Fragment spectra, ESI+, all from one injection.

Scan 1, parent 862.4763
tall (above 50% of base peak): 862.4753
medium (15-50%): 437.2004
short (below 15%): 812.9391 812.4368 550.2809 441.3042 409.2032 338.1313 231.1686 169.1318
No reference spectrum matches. No confident formula. Eluted at 310 s.

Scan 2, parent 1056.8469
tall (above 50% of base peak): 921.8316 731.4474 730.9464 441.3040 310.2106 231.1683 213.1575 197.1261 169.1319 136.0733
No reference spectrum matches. No confident formula. Eluted at 312 s.

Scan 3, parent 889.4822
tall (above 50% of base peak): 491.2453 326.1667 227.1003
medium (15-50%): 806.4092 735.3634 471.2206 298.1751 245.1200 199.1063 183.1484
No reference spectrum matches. No confident formula. Eluted at 314 s.

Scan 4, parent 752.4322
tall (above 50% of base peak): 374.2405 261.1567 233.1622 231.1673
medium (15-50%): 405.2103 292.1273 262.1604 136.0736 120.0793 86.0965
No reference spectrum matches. No confident formula. Fragments with one fitting formula: 86.0965 C5H12N+. Often a marker: 86.0965 (leucine or isoleucine immonium); isomers are possible. Eluted at 315 s.

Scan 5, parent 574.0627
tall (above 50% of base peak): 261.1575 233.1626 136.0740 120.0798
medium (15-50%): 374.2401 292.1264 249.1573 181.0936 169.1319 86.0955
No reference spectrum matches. No confident formula. Fragments with one fitting formula: 120.0798 C8H10N+, 86.0955 C5H12N+. Often a marker: 120.0798 (phenylalanine immonium), 86.0955 (leucine or isoleucine immonium); isomers are possible. Eluted at 317 s.

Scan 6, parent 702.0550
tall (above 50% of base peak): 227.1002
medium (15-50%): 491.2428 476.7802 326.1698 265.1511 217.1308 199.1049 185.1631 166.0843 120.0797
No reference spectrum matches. No confident formula. Fragments with one fitting formula: 120.0797 C8H10N+. Often a marker: 120.0797 (phenylalanine immonium); isomers are possible. Eluted at 320 s.

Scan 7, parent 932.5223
tall (above 50% of base peak): 914.5085 [C46H76NO17+ loss of H2O] 441.3049 [C21H45O9+] 231.1686 197.1263 169.1313 136.0746
medium (15-50%): 801.4254 [C40H65O16+ loss of C6H13NO2] 667.8386 292.1261 183.1474
Ion formula probably C46H78NO18+. Another ion of the same compound would help confirm this. Confidence 0.82. Eluted at 329 s.

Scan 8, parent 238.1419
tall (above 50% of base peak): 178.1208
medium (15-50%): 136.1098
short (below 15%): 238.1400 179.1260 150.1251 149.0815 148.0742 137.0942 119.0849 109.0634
Ion formula probably C13H20NO3+. A better scan would help confirm this. Some main peaks are unassigned, so the spectrum may be mixed. Eluted at 330 s.

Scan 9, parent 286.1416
tall (above 50% of base peak): 201.0529 [C12H9O3+ loss of C5H11N]
medium (15-50%): 286.1418 [precursor] 171.0425 143.0479 [C10H7O+ loss of C7H13NO2] 135.0423 115.0532 [C9H7+ loss of C8H13NO3]
short (below 15%): 202.0560 173.0570 159.0423
Ion formula probably C17H20NO3+. A better scan would help confirm this. Confidence 0.71. Eluted at 360 s.

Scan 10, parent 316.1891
tall (above 50% of base peak): 135.0434 [C8H7O2+ loss of C11H19NO]
short (below 15%): 316.1870 [precursor] 189.0887 168.1386 [C10H18NO+ (piece *CCCCC(=O)N1CCCCC1)] 159.0809 [C11H11O+ loss of C8H15NO2] 149.0566 136.0457 112.0753 [C6H10NO+ (piece *C(=O)N1CCCCC1)] 105.0331 [C7H5O+] 86.0960 [C5H12N+ (piece *N1CCCCC1)]
[M+H]+ of C19H25NO3, probably piperettine, O=C(CCCCC=Cc1ccc2c(c1)OCO2)N1CCCCC1. Likely class: Benzodioxoles. Confidence 0.79. Eluted at 400 s.
Ranked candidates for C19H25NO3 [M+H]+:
79% piperettine, O=C(CCCCC=Cc1ccc2c(c1)OCO2)N1CCCCC1
21% other

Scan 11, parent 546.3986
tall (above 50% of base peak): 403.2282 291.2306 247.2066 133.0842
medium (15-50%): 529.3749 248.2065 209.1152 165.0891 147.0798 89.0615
Ion formula probably C29H56NO8+. A better scan would help confirm this. Eluted at 452 s.

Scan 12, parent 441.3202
tall (above 50% of base peak): 247.2045 [C17H27O+ loss of C8H18O5] 121.0641 [C8H9O+]
medium (15-50%): 291.2307 [C19H31O2+ loss of C6H14O4] 165.0901 [C10H13O2+] 147.0795 [C10H11O+] 133.0855 89.0596
short (below 15%): 315.1793 [C16H27O6+ loss of C9H18] 248.2078 209.1156 [C12H17O3+]
[M+H]+ of C25H44O6; a weak lead is CCCCCCCCCc1ccc(OCCOCCOCCOCCOCCO)cc1 or something close to it. Likely class: Phenol ethers. Confidence 0.52. Eluted at 459 s.
Ranked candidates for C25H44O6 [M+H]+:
21% CCCCCCCCCc1ccc(OCCOCCOCCOCCOCCO)cc1
9% CCCCCCC(C)(C)c1ccc(OCCOCCOCCOCCOCCO)cc1
4% CCC(C)CCC(CC)c1ccc(OCCOCCOCCOCCOCCO)cc1
66% other

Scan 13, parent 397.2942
tall (above 50% of base peak): 121.0642 [C8H9O+]
medium (15-50%): 247.2050 [C17H27O+ loss of C6H14O4] 165.0907 [C10H13O2+]
short (below 15%): 291.2297 [C19H31O2+ loss of C4H10O3] 271.1533 [C14H23O5+ loss of C9H18] 147.0799 [C10H11O+] 133.0838 122.0668 93.0691 [C7H9+] 89.0598
[M+H]+ of C23H40O5; a weak lead is nonoxynol 4, CCCCCCCCCc1ccc(OCCOCCOCCOCCO)cc1 or something close to it. Confidence 0.51. Eluted at 461 s.
Ranked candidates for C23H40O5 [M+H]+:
25% CCCCCCC(C)(C)c1ccc(OCCOCCOCCOCCO)cc1
19% nonoxynol 4, CCCCCCCCCc1ccc(OCCOCCOCCOCCO)cc1
56% other

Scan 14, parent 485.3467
tall (above 50% of base peak): 247.2054 [C17H27O+] 121.0648 [C8H9O+]
medium (15-50%): 291.2303 [C19H31O2+ loss of C8H18O5] 248.2069 165.0913 [C10H13O2+] 149.0960 [C10H13O+] 147.0787 135.0782 133.0856 89.0598
[M+H]+ of C27H48O7; a weak lead is CCCCCCCCCc1ccc(OCCOCCOCCOCCOCCOCCO)cc1 or something close to it. Likely class: Benzene and substituted derivatives. Confidence 0.51. Eluted at 462 s.
Ranked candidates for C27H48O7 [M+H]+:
12% CCCCCCCCCc1ccc(OCCOCCOCCOCCOCCOCCO)cc1
12% CCCCCCC(C)(C)c1ccc(OCCOCCOCCOCCOCCOCCO)cc1
76% other

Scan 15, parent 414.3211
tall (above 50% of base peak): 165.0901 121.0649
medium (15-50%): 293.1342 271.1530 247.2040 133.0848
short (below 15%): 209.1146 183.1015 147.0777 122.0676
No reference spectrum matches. Tentative formulas, best first: C23H44NO5+ (score 0.60, explains 46%). If C23H44NO5+: peaks explained: 271.1530 C14H23O5+, 183.1015 C10H15O3+, 165.0901 C10H13O2+, 121.0649 C8H9O+. Eluted at 464 s.

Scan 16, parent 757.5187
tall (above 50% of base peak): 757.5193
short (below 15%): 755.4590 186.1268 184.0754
Ion formula probably C41H75NO9P+. The selected precursor is its M+1 isotope peak. Confidence 0.60. Eluted at 592 s.

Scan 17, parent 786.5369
tall (above 50% of base peak): 786.5421 [precursor]
short (below 15%): 621.4148 605.5574 505.3367 447.2960 389.2669 [C24H37O4+] 184.0725 [C5H15NO4P+]
Ion formula probably C46H77NO7P+. A better scan would help confirm this. Confidence 0.55. Eluted at 604 s.

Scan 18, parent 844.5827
tall (above 50% of base peak): 844.5826 [precursor]
short (below 15%): 621.4274 [C36H62O6P+] 505.3296 447.2937 389.2467 [C27H33O2+] 331.2039 117.0932
Ion formula probably C49H83NO8P+. Confidence 0.52. Eluted at 628 s.

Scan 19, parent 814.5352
tall (above 50% of base peak): 814.5361 [precursor]
short (below 15%): 812.0513 792.0420 791.5344 649.4193 475.2796 417.2491 184.0738 [C5H15NO4P+]
Ion formula probably C45H78NNaO8P+. Confidence 0.58. Eluted at 634 s.

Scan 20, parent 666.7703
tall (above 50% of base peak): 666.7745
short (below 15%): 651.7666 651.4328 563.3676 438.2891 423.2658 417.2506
Likely inorganic or metal-containing ion. A better scan would help confirm this. Confidence 0.78. Eluted at 699 s.

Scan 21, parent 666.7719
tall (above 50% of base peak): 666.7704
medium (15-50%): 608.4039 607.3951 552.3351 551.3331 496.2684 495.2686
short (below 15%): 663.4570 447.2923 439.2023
Likely inorganic or metal-containing ion. A better scan would help confirm this. Confidence 0.62. Eluted at 708 s.

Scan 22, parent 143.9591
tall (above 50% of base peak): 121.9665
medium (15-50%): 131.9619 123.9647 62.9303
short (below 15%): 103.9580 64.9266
Likely inorganic or metal-containing ion. Confidence 0.80. Eluted at 714 s.

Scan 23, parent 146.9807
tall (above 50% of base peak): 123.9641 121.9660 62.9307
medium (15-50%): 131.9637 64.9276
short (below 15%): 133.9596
Likely inorganic or metal-containing ion. Confidence 0.80. Eluted at 715 s.

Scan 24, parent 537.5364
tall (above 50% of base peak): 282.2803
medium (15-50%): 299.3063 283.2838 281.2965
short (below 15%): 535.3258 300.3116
Ion formula probably C34H69N2O2+. A better scan would help confirm this. Eluted at 719 s.

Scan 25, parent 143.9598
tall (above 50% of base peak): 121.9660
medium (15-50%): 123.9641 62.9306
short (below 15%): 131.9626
Likely inorganic or metal-containing ion. Confidence 0.80. Eluted at 729 s.

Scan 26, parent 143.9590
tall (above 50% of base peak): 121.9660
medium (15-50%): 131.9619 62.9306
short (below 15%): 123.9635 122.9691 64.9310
Likely inorganic or metal-containing ion. Confidence 0.80. Eluted at 739 s.

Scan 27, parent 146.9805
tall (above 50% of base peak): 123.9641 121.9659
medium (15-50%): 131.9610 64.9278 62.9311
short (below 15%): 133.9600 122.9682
Likely inorganic or metal-containing ion. Confidence 0.80. Eluted at 748 s.

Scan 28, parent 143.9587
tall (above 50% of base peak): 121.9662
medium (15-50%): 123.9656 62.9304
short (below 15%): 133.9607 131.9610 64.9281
Likely inorganic or metal-containing ion. Confidence 0.80. Eluted at 770 s.

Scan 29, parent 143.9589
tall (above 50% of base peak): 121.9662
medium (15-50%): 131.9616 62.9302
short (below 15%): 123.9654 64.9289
Likely inorganic or metal-containing ion. Confidence 0.80. Eluted at 771 s.

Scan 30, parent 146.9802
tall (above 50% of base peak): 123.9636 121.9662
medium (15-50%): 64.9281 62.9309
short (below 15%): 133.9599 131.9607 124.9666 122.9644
Likely inorganic or metal-containing ion. Confidence 0.80. Eluted at 779 s.

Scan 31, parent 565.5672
tall (above 50% of base peak): 310.3110 [C20H40NO+] 282.2790 [C18H36NO+]
medium (15-50%): 565.5673 [precursor] 327.3363 [C20H43N2O+] 311.3139 309.3268 [C20H41N2+] 299.3070 283.2816 281.2950 [C18H37N2+]
short (below 15%): 328.3432
[M+H]+ of C36H72N2O2; a weak lead is N-[2-(hexadecanoylamino)ethyl]octadecanamide, CCCCCCCCCCCCCCCCCC(=O)NCCNC(=O)CCCCCCCCCCCCCCC or something close to it. Likely class: Fatty Acyls. Confidence 0.64. Eluted at 786 s.
Ranked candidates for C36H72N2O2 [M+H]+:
64% N-[2-(hexadecanoylamino)ethyl]octadecanamide, CCCCCCCCCCCCCCCCCC(=O)NCCNC(=O)CCCCCCCCCCCCCCC
36% other

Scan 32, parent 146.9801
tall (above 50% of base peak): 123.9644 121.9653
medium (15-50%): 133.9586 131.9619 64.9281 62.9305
Likely inorganic or metal-containing ion. Confidence 0.80. Eluted at 789 s.

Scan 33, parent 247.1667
tall (above 50% of base peak): 124.0863 [C6H10N3+ loss of C6H9N3]
medium (15-50%): 148.0880
short (below 15%): 245.1734 189.1147 188.1339 164.0917 [C7H10N5+ loss of C5H9N] 162.9896 125.0877 122.0698 107.0605 [C6H7N2+ loss of C6H12N4]
Ion formula probably C12H19N6+. A better scan would help confirm this. Confidence 0.84. Eluted at 791 s.

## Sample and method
Source given for the study: food metagenome
Instrument: maXis
Extract: ethanol-water
Material: food
Method: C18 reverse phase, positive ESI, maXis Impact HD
Project: GFOP - Food - Plate1-26;28
